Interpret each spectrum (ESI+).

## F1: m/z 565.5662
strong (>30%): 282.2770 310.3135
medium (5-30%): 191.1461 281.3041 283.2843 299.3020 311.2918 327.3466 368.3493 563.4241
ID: Tentatively N-[2-(hexadecanoylamino)ethyl]octadecanamide, CCCCCCCCCCCCCCCCCC(=O)NCCNC(=O)CCCCCCCCCCCCCCC or a related isomer (C36H72N2O2, [M+H]+). A better scan would help confirm this. tR 577 s.
Annotated peaks: 282.2770 C18H36NO+; 311.2918 C20H39O2+; 368.3493 C23H46NO2+
Chance of each structure for C36H72N2O2 [M+H]+: N-[2-(hexadecanoylamino)ethyl]octadecanamide, CCCCCCCCCCCCCCCCCC(=O)NCCNC(=O)CCCCCCCCCCCCCCC: 0.69; something else: 0.31

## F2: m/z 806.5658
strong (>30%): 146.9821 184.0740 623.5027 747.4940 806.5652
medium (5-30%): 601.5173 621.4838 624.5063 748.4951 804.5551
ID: Ion formula probably C44H82NNaO8P+. Likely class: Glycerophospholipids. tR 578 s.
Annotated peaks: 146.9821 C2H5NaO4P+; 747.4940 C41H73NaO8P+ (loss of C3H9N); 806.5652 C44H82NNaO8P+ precursor

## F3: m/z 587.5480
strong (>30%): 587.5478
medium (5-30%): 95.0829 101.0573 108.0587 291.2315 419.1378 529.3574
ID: Ion formula C36H72N2NaO2+; adduct and structure open. Another ion of the same compound would help confirm this. tR 579 s.

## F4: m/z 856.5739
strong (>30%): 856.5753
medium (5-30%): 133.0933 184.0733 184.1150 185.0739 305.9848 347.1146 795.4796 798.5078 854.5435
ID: Ion formula probably C48H84NNaO8P+. Another ion of the same compound would help confirm this. tR 579 s.

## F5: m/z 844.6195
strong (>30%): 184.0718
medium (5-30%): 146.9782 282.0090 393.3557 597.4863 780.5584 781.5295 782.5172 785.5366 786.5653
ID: A weak lead: PC 42:6, C50H88NO8P, [M+H-H2O]+. tR 582 s.

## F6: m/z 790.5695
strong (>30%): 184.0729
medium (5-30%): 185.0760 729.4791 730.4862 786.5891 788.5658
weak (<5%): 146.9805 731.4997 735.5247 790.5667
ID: A weak lead: PC O-38:7, C46H80NO7P, [M+H]+. A better scan would help confirm this. tR 582 s.

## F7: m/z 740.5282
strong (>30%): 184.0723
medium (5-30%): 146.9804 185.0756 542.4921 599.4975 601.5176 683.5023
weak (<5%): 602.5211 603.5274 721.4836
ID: Ion formula probably C41H75NO8P+. Likely class: Glycerophospholipids. tR 584 s.
Annotated peaks: 542.4921 C36H64NO2+; 601.5176 C39H69O4+; 683.5023 C39H72O7P+ (loss of C2H3NO)

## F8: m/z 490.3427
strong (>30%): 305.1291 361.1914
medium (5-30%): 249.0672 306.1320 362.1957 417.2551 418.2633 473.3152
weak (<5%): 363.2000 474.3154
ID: Ion formula probably C29H49NO3P+. Likely class: Benzene and substituted derivatives. A better scan would help confirm this. tR 589 s.
Annotated peaks: 305.1291 C17H22O3P+; 361.1914 C21H30O3P+; 417.2551 C25H38O3P+ (loss of C4H11N); 473.3152 C29H46O3P+ (loss of NH3)
Chance of each structure for C29H45O3P [M+NH4]+: bis(2,4-ditert-butylphenyl) methyl phosphite, COP(Oc1ccc(C(C)(C)C)cc1C(C)(C)C)Oc1ccc(C(C)(C)C)cc1C(C)(C)C: 0.29; CC(C)(C)c1ccc(OP(C)(=O)Oc2ccc(C(C)(C)C)cc2C(C)(C)C)c(C(C)(C)C)c1: 0.08; something else: 0.63

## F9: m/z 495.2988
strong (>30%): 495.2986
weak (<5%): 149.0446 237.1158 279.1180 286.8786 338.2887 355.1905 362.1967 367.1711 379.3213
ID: Ion formula C29H45NaO3P+; adduct and structure open. Another ion of the same compound would help confirm this. tR 589 s.

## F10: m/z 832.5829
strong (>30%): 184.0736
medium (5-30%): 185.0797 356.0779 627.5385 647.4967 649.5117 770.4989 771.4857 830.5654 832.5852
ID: Probably PC 40:7, C48H82NO8P, as [M+H]+. tR 593 s.
Annotated peaks: 627.5385 C41H71O4+; 832.5852 C48H83NO8P+ precursor

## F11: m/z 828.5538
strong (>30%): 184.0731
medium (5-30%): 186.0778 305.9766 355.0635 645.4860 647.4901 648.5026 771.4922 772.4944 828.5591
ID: Ion formula probably C48H79NO8P+. tR 593 s.
Annotated peaks: 771.4922 C45H72O8P+ (loss of C3H7N); 772.4944 C44H71NO8P+ (loss of C4H8); 828.5591 C48H79NO8P+ precursor

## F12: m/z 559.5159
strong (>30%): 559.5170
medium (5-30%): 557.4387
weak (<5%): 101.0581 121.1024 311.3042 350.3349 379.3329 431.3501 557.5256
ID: Ion formula C34H68N2NaO2+; adduct and structure open. Another ion of the same compound would help confirm this. tR 603 s.

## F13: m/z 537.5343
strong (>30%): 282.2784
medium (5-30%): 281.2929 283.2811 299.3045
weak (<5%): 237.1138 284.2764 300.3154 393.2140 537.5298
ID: Tentatively N-[2-(hexadecanoylamino)ethyl]hexadecanamide, CCCCCCCCCCCCCCCC(=O)NCCNC(=O)CCCCCCCCCCCCCCC or a related isomer (C34H68N2O2, [M+H]+). Likely class: Fatty Acyls. tR 603 s.
Annotated peaks: 281.2929 C18H37N2+; 282.2784 C18H36NO+; 299.3045 C18H39N2O+; 537.5298 C34H69N2O2+ precursor
Chance of each structure for C34H68N2O2 [M+H]+: N-[2-(hexadecanoylamino)ethyl]hexadecanamide, CCCCCCCCCCCCCCCC(=O)NCCNC(=O)CCCCCCCCCCCCCCC: 0.68; something else: 0.32

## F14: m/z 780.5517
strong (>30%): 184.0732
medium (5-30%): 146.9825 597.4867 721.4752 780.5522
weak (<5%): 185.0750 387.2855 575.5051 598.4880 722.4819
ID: Ion formula probably C42H80NNaO8P+. Likely class: Glycerophospholipids. tR 609 s.
Annotated peaks: 721.4752 C39H71NaO8P+ (loss of C3H9N)

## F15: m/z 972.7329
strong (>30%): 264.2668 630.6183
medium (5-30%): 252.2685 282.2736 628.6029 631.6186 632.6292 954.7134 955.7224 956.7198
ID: Probably Hex2Cer 42:2;O2, C54H101NO13, as [M+H]+. tR 616 s.
Annotated peaks: 252.2685 C17H34N+; 264.2668 C18H34N+; 628.6029 C42H78NO2+; 630.6183 C42H80NO2+; 632.6292 C42H82NO2+; 954.7134 C54H100NO12+ (loss of H2O)

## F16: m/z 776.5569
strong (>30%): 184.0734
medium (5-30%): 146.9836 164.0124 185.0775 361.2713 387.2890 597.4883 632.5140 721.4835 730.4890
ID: Ion formula probably C45H79NO7P+. A better scan would help confirm this. tR 619 s.
Annotated peaks: 146.9836 C4H4O4P+; 361.2713 C23H37O3+; 387.2890 C25H39O3+; 632.5140 C39H71NO3P+

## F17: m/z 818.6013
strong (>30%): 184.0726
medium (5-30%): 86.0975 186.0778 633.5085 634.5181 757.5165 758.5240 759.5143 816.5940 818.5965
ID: A weak lead: PC O-40:7, C48H84NO7P, [M+H]+. A better scan would help confirm this. tR 620 s.
Annotated peaks: 86.0975 C5H12N+; 818.5965 C48H85NO7P+ precursor

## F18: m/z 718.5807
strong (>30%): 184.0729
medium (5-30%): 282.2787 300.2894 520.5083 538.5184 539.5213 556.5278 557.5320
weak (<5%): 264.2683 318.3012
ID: Losses from the precursor: C6H10O5 to 556.5278, C6H12O6 to 538.5184. tR 624 s.

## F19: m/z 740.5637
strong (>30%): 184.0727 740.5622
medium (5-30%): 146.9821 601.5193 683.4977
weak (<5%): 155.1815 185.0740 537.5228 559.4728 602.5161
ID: Probably PC O-34:4, C42H78NO7P, as [M+H]+. A better scan would help confirm this. tR 626 s.
Annotated peaks: 537.5228 C35H69O3+; 601.5193 C39H69O4+; 602.5161 C38H68NO4+; 683.4977 C39H72O7P+ (loss of C3H7N); 740.5622 C42H79NO7P+ precursor

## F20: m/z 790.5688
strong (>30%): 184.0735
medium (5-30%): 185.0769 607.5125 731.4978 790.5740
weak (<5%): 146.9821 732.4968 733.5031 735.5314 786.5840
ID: Ion formula probably C44H82NNaO7P+. Likely class: Glycerophospholipids. tR 629 s.
Annotated peaks: 731.4978 C41H73NaO7P+ (loss of C3H9N); 790.5740 C44H82NNaO7P+ precursor

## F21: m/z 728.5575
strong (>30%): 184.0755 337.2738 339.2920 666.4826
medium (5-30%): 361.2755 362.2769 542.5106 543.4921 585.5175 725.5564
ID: Ion formula probably C41H79NO7P+. Likely class: Glycerophospholipids. tR 632 s.
Annotated peaks: 337.2738 C21H37O3+; 542.5106 C33H68NO4+; 666.4826 C38H69NO6P+ (loss of C3H10O)

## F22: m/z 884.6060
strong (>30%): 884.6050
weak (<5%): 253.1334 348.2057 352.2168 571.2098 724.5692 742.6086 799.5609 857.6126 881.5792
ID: Ion formula probably C52H87NO8P+. A better scan would help confirm this. tR 634 s.
Annotated peaks: 799.5609 C48H80O7P+ (loss of C4H7NO); 884.6050 C52H87NO8P+ precursor

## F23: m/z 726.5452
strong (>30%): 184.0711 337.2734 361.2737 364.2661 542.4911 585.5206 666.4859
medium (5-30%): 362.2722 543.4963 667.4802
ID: Ion formula probably C41H77NO7P+. Likely class: Glycerophospholipids. tR 634 s.
Annotated peaks: 337.2734 C21H37O3+; 361.2737 C23H37O3+; 542.4911 C36H64NO2+; 585.5206 C39H69O3+; 666.4859 C38H69NO6P+ (loss of C3H8O)

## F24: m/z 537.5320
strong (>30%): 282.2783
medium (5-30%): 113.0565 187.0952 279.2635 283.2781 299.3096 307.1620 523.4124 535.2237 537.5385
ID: Ion C34H69N2O2+, likely [M+H]+ of C34H68N2O2; structure open. A better scan would help confirm this. tR 636 s.
Annotated peaks: 282.2783 C18H36NO+; 537.5385 C34H69N2O2+ precursor
Chance of each structure for C34H68N2O2 [M+H]+: N-[2-(hexadecanoylamino)ethyl]hexadecanamide, CCCCCCCCCCCCCCCC(=O)NCCNC(=O)CCCCCCCCCCCCCCC: 0.41; something else: 0.59

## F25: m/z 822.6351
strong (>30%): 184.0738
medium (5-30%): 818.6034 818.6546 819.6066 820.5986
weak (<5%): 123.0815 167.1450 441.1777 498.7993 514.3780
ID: Probably PC O-40:5, C48H88NO7P, as [M+H]+. tR 636 s.

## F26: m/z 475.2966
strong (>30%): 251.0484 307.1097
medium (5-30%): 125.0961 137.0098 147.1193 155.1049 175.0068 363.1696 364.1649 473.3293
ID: Ion C28H44O4P+, likely [M+H]+ of C28H43O4P; structure open. tR 637 s.

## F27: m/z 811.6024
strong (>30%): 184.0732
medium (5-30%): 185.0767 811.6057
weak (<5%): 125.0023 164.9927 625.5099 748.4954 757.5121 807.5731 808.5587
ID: A weak lead: PC 38:4, C46H84NO8P, [M+H]+. What was isolated is the M+1 isotope of that ion. tR 637 s.

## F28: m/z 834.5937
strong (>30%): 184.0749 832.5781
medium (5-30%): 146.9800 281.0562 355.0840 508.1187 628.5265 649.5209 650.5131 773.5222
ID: A weak lead: PC 40:6, C48H84NO8P, [M+H]+. tR 638 s.
Annotated peaks: 281.0562 C13H14O5P+; 628.5265 C40H70NO4+

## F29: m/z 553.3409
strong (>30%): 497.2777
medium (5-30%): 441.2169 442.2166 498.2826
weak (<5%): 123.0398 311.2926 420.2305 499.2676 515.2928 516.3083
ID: Ion C32H51NaO4P+, likely [M+Na]+ of C32H51O4P; structure open. Another ion of the same compound would help confirm this. tR 638 s.
Annotated peaks: 441.2169 C24H35NaO4P+; 497.2777 C28H43NaO4P+ (loss of C4H8)

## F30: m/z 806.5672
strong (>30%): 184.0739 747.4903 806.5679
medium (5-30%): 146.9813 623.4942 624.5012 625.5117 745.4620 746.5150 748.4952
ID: Ion C46H81NO8P+, likely [M+H]+ of C46H80NO8P; structure open. Likely class: Glycerophospholipids. tR 638 s.
Annotated peaks: 746.5150 C43H73NO7P+ (loss of C3H8O); 747.4903 C43H72O8P+ (loss of C3H9N); 806.5679 C46H81NO8P+ precursor

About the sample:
Organism or sample type: Homo sapiens
Mass spectrometer: maXis
Study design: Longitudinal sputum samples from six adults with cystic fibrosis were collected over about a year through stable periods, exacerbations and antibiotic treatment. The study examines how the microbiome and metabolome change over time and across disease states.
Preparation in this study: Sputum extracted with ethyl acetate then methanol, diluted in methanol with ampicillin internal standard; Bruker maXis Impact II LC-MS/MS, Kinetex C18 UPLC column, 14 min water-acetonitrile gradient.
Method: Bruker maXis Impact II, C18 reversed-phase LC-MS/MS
Clinical group: cystic fibrosis
Extract: ethyl acetate and methanol
Material: sputum
Study: Longitudinal CF Sputum Samples
Tags: Cystic Fibrosis
